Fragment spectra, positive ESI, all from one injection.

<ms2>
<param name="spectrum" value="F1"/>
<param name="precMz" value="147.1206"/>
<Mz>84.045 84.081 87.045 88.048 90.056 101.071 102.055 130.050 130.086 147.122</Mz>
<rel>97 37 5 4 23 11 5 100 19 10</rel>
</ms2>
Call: Best ion formula, uncertain: C7H16NO2+. The selected precursor is its M+1 isotope peak. Estimated probability 0.77. Eluted at 1.8 min.

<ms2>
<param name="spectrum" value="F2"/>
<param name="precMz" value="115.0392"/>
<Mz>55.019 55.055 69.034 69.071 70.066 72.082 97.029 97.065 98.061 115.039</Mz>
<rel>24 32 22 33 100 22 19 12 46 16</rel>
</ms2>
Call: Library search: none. Formula: undetermined. Precursor loses H2O to 97.029, CH2O2 to 69.034, C2H4O2 to 55.019. Fragments with one fitting formula: 97.029 C5H5O2+. Eluted at 1.8 min.

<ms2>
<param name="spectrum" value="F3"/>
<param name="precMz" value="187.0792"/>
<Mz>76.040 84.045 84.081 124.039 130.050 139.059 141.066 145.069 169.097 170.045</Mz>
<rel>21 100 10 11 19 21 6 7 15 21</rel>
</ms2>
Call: Ion C8H12NO4+, likely [M+H]+ of C8H11NO4; structure open. The selected precursor is its M+1 isotope peak. Estimated probability 0.74. Eluted at 1.8 min.

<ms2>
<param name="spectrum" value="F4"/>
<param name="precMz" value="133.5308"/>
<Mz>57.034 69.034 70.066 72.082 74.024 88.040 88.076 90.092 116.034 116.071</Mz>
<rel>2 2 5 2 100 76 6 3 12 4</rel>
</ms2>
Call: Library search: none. Formula: undetermined. Eluted at 1.8 min.

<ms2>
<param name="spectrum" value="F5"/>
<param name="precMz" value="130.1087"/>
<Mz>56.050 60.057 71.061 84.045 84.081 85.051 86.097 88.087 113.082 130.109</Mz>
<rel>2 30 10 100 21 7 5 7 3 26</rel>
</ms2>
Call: Ion C4H12N5+, likely [M+H]+ of C4H11N5; structure open. Much of the strong signal is not assigned to this ion. Eluted at 1.9 min.

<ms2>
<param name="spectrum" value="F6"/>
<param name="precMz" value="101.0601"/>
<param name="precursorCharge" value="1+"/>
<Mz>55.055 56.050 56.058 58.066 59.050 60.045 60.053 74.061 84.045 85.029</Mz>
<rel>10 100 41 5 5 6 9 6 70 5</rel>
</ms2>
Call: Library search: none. Formula: undetermined. Precursor loses CH2O2 to 55.055. Fragments with one fitting formula: 85.029 C4H5O2+. Eluted at 1.9 min.

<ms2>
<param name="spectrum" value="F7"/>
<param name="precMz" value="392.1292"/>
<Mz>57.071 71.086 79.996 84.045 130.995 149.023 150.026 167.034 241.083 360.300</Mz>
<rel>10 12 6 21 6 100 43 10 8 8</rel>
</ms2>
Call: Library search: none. Formula: undetermined. Fragments with one fitting formula: 149.023 C8H5O3+, 84.045 C4H6NO+. Often a marker: 149.023 (phthalate), 84.045 (glutamate or glutamine fragment); isomers are possible. Eluted at 1.9 min.

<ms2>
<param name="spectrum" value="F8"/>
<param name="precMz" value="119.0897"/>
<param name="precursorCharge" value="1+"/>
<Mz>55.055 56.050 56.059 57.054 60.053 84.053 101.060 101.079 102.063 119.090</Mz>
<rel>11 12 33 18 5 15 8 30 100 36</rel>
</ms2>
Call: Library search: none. Formula: undetermined. Precursor loses NH3 to 102.063, H2O to 101.079, H2O + NH3 to 84.053. Eluted at 1.9 min.

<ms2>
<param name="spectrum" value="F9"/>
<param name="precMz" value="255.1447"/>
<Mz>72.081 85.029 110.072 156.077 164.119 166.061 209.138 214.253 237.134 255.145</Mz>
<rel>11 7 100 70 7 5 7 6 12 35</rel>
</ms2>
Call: [M+H]+ of C11H18N4O3; probably valylhistidine, CC(C)C(N)C(=O)NC(Cc1cnc[nH]1)C(=O)O or a near isomer. Estimated probability 0.71. Eluted at 1.9 min.
Peak formulas, by exact mass: m/z 72.081 C4H10N+ | m/z 85.029 C4H5O2+ | m/z 110.072 C5H8N3+ | m/z 156.077 C6H10N3O2+ (C5H9NO lost) | m/z 164.119 C9H14N3+ (C2H5NO3 lost) | m/z 166.061 C7H8N3O2+ (C4H11NO lost) | m/z 255.145 precursor
Possible structures for C11H18N4O3 [M+H]+ (probability): valylhistidine, CC(C)C(N)C(=O)NC(Cc1cnc[nH]1)C(=O)O (0.71) | none of these (0.29)

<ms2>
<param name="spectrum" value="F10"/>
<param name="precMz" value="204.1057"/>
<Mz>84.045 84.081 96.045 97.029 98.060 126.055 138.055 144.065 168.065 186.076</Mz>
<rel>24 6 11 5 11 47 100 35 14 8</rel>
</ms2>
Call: [M+H]+ of C8H14N2O4; a weak lead is Ser-Pro, NC(CO)C(=O)N1CCCC1C(=O)O or something close to it. Likely class: Carboxylic acids and derivatives. The selected precursor is its M+1 isotope peak. Estimated probability 0.64. Eluted at 1.9 min.

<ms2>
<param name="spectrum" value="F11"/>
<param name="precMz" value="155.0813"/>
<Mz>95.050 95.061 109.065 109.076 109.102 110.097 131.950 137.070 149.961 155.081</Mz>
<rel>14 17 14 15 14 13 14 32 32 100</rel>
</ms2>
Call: Ion C7H11N2O2+, likely [M+H]+ of C7H10N2O2; structure open. Eluted at 2.0 min.

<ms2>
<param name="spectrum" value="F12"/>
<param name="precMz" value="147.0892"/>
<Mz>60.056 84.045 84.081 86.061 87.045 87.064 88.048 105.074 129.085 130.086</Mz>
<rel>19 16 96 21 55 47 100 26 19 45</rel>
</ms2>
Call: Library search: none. Formula: undetermined. Fragments with one fitting formula: 130.086 C6H12NO2+, 87.045 C4H7O2+, 86.061 C4H8NO+, 84.081 C5H10N+. Often a marker: 84.081 (lysine or pipecolate immonium); isomers are possible. Eluted at 2.0 min.

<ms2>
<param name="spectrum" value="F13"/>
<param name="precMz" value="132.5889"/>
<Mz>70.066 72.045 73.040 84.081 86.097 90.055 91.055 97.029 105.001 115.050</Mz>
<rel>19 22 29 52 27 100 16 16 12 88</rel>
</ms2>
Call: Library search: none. Formula: undetermined. Eluted at 2.1 min.

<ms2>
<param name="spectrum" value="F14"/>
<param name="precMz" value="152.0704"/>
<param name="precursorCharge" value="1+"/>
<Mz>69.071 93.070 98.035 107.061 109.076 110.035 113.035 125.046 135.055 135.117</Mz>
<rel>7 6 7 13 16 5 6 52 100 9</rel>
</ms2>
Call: Best ion formula, uncertain: C8H10NO2+. Much of the strong signal is not assigned to this ion. Eluted at 2.2 min.

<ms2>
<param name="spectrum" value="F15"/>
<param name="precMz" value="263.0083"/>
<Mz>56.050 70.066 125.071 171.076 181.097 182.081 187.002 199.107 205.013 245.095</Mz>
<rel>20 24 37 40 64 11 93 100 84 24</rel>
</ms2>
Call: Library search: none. Formula: undetermined. Eluted at 2.2 min.

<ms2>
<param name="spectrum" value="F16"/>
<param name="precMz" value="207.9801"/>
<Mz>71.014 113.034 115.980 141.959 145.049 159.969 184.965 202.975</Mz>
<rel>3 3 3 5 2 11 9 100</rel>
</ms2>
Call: Reads as inorganic or metal-containing ion. Estimated probability 0.80. Eluted at 2.2 min.

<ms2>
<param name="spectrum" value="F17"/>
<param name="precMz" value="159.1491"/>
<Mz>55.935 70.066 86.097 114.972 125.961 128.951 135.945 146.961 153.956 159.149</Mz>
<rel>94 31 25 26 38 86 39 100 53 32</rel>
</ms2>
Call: Likely C3:0 Cadaverine, CCC(=O)NCCCCCN (C8H18N2O, [M+H]+). Much of the strong signal is not assigned to this ion. Eluted at 2.2 min.

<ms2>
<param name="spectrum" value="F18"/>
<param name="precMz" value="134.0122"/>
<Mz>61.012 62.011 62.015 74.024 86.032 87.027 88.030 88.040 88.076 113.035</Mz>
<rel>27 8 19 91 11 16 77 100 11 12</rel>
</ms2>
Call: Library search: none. Formula: undetermined. Eluted at 2.2 min.

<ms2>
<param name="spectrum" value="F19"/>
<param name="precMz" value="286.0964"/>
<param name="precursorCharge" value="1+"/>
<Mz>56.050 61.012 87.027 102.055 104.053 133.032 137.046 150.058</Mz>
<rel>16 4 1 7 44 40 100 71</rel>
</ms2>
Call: Best ion formula, uncertain: C10H14N5O5+. The selected precursor is its M+2 isotope peak. Eluted at 2.3 min.

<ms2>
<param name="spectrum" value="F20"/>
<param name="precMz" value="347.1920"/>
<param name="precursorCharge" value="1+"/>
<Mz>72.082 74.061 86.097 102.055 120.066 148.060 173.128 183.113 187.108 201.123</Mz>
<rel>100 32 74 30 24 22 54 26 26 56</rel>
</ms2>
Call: Ion C14H27N4O6+, likely [M+H]+ of C14H26N4O6; structure open. Estimated probability 0.89. Eluted at 2.3 min.
Peak formulas, by exact mass: m/z 72.082 C4H10N+ | m/z 74.061 C3H8NO+ | m/z 86.097 C5H12N+ | m/z 102.055 C4H8NO2+ | m/z 120.066 C4H10NO3+ | m/z 148.060 C5H10NO4+ | m/z 173.128 C8H17N2O2+ | m/z 183.113 C9H15N2O2+ | m/z 187.108 C8H15N2O3+ | m/z 201.123 C9H17N2O3+

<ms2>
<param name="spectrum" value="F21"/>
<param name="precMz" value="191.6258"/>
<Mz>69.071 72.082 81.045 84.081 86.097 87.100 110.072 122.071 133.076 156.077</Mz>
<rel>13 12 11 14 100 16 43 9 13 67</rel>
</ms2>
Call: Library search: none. Formula: undetermined. Eluted at 2.3 min.

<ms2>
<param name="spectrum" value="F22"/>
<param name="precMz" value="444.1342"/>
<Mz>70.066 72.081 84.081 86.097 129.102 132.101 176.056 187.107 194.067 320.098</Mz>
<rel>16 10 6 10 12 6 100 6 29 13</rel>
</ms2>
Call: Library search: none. Formula: undetermined. Fragments with one fitting formula: 129.102 C6H13N2O+, 86.097 C5H12N+, 84.081 C5H10N+, 72.081 C4H10N+. Eluted at 2.3 min.

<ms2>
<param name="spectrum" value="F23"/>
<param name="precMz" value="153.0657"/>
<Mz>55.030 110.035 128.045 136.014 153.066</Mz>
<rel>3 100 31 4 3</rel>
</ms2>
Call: Composition C7H9N2O2+; not identified further. This scan alone may not settle the call. Eluted at 2.4 min.

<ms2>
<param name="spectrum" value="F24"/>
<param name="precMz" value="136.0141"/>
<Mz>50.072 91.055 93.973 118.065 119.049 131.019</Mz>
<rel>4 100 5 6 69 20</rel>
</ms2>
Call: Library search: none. Formula: undetermined. Eluted at 2.5 min.

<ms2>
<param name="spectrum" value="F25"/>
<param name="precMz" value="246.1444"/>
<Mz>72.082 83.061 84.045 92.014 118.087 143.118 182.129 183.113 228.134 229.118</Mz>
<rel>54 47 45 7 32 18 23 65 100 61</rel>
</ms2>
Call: Ion C10H20N3O4+, likely [M+H]+ of C10H19N3O4; structure open. Estimated probability 0.99. Eluted at 2.6 min.
Peak formulas, by exact mass: m/z 72.082 C4H10N+ | m/z 83.061 C4H7N2+ | m/z 84.045 C4H6NO+ | m/z 118.087 C5H12NO2+ | m/z 143.118 C7H15N2O+ | m/z 182.129 C9H16N3O+ (CH2O2 + H2O lost) | m/z 183.113 C9H15N2O2+ (CH5NO2 lost) | m/z 229.118 C10H17N2O4+ (NH3 lost)
Possible structures for C10H19N3O4 [M+H]+ (probability): Glutaminyl-Valine, CC(C)C(NC(=O)C(N)CCC(N)=O)C(=O)O (0.45) | none of these (0.55)

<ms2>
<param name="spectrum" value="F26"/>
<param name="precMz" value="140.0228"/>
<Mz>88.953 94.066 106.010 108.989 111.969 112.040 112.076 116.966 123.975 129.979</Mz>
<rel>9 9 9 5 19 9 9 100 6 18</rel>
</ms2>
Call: Reads as inorganic or metal-containing ion. Estimated probability 0.80. Eluted at 2.8 min.

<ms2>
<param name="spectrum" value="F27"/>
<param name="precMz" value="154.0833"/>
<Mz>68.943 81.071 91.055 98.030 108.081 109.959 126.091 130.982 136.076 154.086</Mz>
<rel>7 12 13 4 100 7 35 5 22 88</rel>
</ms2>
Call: Ion C8H12NO2+, likely [M+H]+ of C8H11NO2; structure open. Estimated probability 0.70. Eluted at 3.0 min.
Peak formulas, by exact mass: m/z 81.071 C6H9+ (C2H3NO2 lost) | m/z 91.055 C7H7+ (CH5NO2 lost) | m/z 108.081 C7H10N+ (CH2O2 lost) | m/z 126.091 C7H12NO+ (CO lost) | m/z 136.076 C8H10NO+ (H2O lost) | m/z 154.086 precursor

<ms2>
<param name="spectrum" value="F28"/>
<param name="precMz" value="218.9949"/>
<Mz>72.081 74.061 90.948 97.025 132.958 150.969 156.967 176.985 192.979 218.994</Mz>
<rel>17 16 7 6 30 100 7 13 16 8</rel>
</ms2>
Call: Reads as inorganic or metal-containing ion. Estimated probability 0.80. Eluted at 3.0 min.

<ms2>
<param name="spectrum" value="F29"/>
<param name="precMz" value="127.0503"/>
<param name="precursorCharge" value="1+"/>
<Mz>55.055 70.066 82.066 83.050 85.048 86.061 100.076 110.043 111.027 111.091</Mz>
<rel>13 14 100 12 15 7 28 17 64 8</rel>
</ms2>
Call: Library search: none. Formula: undetermined. Eluted at 3.2 min.

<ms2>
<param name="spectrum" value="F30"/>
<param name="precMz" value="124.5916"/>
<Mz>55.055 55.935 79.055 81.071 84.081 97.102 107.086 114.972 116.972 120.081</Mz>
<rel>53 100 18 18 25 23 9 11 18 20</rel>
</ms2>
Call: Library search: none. Formula: undetermined. Eluted at 3.4 min.

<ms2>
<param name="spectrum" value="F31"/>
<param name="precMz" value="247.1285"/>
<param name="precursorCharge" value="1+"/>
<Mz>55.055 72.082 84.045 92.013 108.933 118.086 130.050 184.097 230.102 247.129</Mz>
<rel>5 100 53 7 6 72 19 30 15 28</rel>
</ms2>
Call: Likely gamma-glutamylvaline, CC(C)C(NC(=O)CCC(N)C(=O)O)C(=O)O (C10H18N2O5, [M+H]+). Estimated probability 0.70. Eluted at 3.8 min.
Peak formulas, by exact mass: m/z 55.055 C4H7+ | m/z 72.082 C4H10N+ valine immonium | m/z 84.045 C4H6NO+ | m/z 118.086 C5H12NO2+ (*NC(C(=O)O)C(C)C) | m/z 130.050 C5H8NO3+ (*C(=O)CCC(N)C(=O)O) | m/z 184.097 C9H14NO3+ (CH5NO2 lost) | m/z 247.129 precursor
Possible structures for C10H18N2O5 [M+H]+ (probability): gamma-glutamylvaline, CC(C)C(NC(=O)CCC(N)C(=O)O)C(=O)O (0.70) | 2-amino-5-[[(1S)-1-carboxybutyl]amino]-5-oxopentanoic acid, CCCC(NC(=O)CCC(N)C(=O)O)C(=O)O (0.04) | none of these (0.26)

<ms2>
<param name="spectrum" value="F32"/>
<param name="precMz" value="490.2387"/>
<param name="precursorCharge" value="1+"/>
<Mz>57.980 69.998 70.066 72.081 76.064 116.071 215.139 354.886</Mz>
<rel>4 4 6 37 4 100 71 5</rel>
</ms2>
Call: Ion C21H36N3O10+, likely [M+H]+ of C21H35N3O10; structure open. Estimated probability 0.71. Eluted at 3.9 min.
Peak formulas, by exact mass: m/z 70.066 C4H8N+ | m/z 72.081 C4H10N+ | m/z 116.071 C5H10NO2+ | m/z 215.139 C10H19N2O3+

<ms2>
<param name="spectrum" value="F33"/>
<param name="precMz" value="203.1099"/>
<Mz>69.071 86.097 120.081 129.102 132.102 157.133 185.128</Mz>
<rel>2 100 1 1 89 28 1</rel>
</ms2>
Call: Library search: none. Formula: undetermined. Eluted at 4.2 min.

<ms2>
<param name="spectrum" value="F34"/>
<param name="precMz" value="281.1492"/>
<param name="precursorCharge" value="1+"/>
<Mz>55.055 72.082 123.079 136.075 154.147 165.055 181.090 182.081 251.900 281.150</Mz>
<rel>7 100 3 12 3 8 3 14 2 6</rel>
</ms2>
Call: [M+H]+ of C14H20N2O4; probably Val-Tyr, CC(C)C(N)C(=O)NC(Cc1ccc(O)cc1)C(=O)O or a near isomer. Estimated probability 0.87. Eluted at 4.3 min.
Peak formulas, by exact mass: m/z 55.055 C4H7+ | m/z 72.082 C4H10N+ | m/z 136.075 C8H10NO+ | m/z 165.055 C9H9O3+ | m/z 281.150 precursor
Possible structures for C14H20N2O4 [M+H]+ (probability): Val-Tyr, CC(C)C(N)C(=O)NC(Cc1ccc(O)cc1)C(=O)O (0.87) | none of these (0.13)

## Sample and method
Acquired on: Q Exactive
Method: iterative inclusion list acquisition
Material: sewage sludge
Data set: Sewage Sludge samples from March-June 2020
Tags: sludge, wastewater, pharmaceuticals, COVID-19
